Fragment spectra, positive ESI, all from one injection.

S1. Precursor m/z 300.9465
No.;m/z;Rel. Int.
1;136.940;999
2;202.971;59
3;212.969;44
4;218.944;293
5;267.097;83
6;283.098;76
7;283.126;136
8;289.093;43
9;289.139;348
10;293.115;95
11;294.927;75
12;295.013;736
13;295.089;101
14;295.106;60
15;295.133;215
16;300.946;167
Likely inorganic or metal-containing ion. Observed at 0.4 min.

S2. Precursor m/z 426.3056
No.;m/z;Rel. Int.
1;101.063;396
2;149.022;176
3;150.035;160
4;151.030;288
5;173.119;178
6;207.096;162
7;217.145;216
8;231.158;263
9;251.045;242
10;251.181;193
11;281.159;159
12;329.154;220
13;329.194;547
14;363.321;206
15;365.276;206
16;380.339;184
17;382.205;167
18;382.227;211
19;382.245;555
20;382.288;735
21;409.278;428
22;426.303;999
Precursor loses NH3 to 409.278. Observed at 0.1 min.

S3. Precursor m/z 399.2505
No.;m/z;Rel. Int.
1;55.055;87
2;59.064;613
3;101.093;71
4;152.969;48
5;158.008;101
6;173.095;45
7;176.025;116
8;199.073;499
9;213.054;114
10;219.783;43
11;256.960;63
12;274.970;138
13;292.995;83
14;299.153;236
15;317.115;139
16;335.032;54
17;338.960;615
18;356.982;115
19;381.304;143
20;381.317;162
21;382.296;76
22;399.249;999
Ion formula probably C18H40O7P+. Observed at 0.1 min.

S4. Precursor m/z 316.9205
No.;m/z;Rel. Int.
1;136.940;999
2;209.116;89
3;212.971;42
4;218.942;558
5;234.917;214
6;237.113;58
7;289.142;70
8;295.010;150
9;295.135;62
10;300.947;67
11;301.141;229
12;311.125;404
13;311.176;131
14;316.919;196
Likely salt cluster ion: C4H9O8PNaK2+. Observed at 0.5 min.

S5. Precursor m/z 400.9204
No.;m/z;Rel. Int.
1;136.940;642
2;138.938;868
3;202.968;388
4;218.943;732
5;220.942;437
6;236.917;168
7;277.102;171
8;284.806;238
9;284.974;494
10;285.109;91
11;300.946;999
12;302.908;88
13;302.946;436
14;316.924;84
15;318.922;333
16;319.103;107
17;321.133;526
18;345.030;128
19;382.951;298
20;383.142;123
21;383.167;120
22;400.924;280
Likely inorganic or metal-containing ion. Observed at 0.4 min.

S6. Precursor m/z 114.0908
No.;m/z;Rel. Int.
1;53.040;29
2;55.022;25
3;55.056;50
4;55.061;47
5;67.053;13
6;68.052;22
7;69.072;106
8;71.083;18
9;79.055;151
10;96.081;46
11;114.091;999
Ion formula probably C6H12NO+. The call may need more than this one scan. Observed at 0.5 min.

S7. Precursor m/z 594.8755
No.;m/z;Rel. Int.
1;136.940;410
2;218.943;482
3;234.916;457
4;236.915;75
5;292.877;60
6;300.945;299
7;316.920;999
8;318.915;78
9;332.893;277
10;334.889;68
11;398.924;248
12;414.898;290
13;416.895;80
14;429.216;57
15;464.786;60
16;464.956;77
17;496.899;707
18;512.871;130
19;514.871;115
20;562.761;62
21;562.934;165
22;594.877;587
Likely inorganic or metal-containing ion. Observed at 0.4 min.

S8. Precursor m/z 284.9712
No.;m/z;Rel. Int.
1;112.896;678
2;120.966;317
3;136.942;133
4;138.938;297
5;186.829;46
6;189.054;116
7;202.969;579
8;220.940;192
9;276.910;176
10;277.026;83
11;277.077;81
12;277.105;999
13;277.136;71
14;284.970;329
Likely inorganic or metal-containing ion. This scan alone may not settle the call. Observed at 0.4 min.

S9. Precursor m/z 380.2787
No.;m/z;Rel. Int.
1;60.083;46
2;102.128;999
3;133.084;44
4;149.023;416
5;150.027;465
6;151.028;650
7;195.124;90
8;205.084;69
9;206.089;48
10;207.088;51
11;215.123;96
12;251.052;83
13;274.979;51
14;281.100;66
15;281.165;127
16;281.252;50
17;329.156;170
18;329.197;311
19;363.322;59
Ion formula probably C22H38NO4+. This scan alone may not settle the call. Observed at 0.1 min.
Assigned peaks: 151.028: C7H5NO3+•; 149.023: C8H5O3+; 102.128: C6H16N+

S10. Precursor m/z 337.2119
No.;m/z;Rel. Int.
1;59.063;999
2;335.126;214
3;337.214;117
Ion formula probably C18H29N2O4+. Much of the strong signal is not assigned to this ion. Observed at 0.2 min.

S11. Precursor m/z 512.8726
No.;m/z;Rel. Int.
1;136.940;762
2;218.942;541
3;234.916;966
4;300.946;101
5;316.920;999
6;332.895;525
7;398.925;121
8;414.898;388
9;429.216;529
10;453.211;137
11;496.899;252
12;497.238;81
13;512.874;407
Likely inorganic or metal-containing ion. Observed at 0.4 min.

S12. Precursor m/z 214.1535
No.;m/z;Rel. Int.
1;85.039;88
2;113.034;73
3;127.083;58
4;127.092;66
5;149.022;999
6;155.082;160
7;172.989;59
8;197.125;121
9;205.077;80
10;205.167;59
Ion formula probably C10H20N3O2+. The call may need more than this one scan. Much of the strong signal is not assigned to this ion. Observed at 0.2 min.

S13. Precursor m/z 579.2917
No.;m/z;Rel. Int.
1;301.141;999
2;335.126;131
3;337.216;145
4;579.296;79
Composition C32H44NaO8+; not identified further. This scan alone may not settle the call. Observed at 0.2 min.
Assigned peaks: 579.296: C32H44NaO8+ (precursor); 301.141: C16H22NaO4+

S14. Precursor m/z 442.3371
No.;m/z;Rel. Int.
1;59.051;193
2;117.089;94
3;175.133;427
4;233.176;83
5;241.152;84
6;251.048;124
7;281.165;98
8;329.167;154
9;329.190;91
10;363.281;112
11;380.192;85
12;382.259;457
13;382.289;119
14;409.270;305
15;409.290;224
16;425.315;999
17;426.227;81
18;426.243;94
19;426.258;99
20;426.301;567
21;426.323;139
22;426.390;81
Ion formula probably C21H48NO8+. This scan alone may not settle the call. Observed at 0.1 min.

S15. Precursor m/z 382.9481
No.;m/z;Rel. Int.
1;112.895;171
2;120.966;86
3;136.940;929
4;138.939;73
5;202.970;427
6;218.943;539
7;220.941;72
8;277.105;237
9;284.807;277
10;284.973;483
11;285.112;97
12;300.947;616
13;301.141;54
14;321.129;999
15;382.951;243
Likely inorganic or metal-containing ion. Observed at 0.4 min.

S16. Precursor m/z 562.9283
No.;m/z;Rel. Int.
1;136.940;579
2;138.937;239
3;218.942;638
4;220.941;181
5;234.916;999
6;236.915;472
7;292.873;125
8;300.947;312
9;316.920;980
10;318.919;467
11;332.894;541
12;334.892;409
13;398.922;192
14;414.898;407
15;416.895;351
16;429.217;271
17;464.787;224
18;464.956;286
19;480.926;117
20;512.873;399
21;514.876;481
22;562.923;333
Likely inorganic or metal-containing ion. Observed at 0.4 min.

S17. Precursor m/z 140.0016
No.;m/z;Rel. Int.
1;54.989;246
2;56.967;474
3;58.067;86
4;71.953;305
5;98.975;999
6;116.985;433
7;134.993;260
Likely inorganic or metal-containing ion. Observed at 0.1 min.

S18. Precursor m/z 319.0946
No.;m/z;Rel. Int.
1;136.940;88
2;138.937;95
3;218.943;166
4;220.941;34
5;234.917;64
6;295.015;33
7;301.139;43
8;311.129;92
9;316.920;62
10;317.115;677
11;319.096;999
Composition C15H20KO5+; not identified further. This ion alone may not settle the call. Observed at 0.5 min.

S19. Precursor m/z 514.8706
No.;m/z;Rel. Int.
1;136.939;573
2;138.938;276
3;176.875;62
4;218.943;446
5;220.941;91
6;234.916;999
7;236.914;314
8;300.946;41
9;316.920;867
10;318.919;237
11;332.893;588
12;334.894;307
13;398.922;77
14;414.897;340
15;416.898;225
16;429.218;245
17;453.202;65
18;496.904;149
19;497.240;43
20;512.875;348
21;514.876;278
Likely inorganic or metal-containing ion. Observed at 0.4 min.

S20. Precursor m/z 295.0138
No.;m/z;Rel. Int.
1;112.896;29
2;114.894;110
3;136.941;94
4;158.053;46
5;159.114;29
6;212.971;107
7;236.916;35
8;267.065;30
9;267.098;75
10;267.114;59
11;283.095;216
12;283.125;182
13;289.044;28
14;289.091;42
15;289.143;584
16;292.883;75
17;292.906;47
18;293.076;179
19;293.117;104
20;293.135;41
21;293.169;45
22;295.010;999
Likely inorganic or metal-containing ion. This scan alone may not settle the call. Observed at 0.4 min.

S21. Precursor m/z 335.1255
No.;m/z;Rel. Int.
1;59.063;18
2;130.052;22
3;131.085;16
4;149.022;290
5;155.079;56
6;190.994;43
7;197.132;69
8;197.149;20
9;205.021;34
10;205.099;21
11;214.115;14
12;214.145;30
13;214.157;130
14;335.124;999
[M+Na]+ of C19H20O4; probably Benzyl butyl phthalate, CCCCOC(=O)c1ccccc1C(=O)OCc1ccccc1 or a near isomer. Likely class: Benzene and substituted derivatives. This ion alone may not settle the call. Observed at 0.2 min.
Assigned peaks: 335.124: C19H20NaO4+ (precursor); 149.022: C6H6NaO3+ (loss of C13H14O); 131.085: C10H11+

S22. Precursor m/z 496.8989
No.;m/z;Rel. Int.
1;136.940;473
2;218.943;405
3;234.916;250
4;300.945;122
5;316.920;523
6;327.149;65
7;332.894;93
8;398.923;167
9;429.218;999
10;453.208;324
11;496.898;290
Likely inorganic or metal-containing ion. Observed at 0.4 min.

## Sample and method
Sample: run type: pooled QC
Study: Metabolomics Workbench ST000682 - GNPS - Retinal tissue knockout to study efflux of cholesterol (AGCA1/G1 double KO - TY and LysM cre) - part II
